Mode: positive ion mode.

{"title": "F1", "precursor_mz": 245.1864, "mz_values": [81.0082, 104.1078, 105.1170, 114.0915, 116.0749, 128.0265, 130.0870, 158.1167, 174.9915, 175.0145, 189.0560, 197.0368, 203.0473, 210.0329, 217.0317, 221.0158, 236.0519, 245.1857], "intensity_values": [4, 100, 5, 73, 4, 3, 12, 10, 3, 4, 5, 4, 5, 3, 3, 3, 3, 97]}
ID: Fragment formulas: 114.0915 C6H12NO+, 104.1078 C5H14NO+. Likely formula C12H24N2O3 ([M+H]+, ion C12H25N2O3+). Likely class: Carboxylic acids and derivatives. Retention time: 0.3 min.

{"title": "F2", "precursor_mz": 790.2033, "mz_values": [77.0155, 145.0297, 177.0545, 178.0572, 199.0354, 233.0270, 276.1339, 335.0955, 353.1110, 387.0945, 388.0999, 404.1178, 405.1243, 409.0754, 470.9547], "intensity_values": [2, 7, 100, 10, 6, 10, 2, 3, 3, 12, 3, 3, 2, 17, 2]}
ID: Tentatively O-Feruloylgalactaric acid, COc1cc(C=CC(=O)OC(C(=O)O)C(O)C(O)C(O)C(=O)O)ccc1O (C16H18O11, [2M+NH4]+). This ion alone may not settle the call. Retention time: 1.6 min.

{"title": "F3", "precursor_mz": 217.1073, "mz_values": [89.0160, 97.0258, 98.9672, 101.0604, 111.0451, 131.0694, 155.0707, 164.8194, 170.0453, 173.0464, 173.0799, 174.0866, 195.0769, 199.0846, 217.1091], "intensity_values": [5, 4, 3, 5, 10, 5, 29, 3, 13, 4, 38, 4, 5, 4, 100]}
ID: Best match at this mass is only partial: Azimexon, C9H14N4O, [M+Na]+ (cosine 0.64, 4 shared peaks). No formula scored well. Fragments with one fitting formula: 155.0707 C8H11O3+, 101.0604 C5H9O2+. Retention time: 1.7 min.

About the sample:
Organism: Citrus sinensis
MS platform: maXis 4G
Preparation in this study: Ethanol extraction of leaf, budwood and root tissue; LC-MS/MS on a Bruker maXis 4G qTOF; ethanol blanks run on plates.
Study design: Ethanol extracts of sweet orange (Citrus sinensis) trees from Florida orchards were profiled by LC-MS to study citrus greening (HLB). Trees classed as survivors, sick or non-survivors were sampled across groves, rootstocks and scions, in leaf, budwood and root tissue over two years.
Material: Leaf
Strain: Valencia scion
Disease rating: 2.5
Setting: orchard grove
Extract: ethanol
Genotype: rootstock Swingle
Dataset: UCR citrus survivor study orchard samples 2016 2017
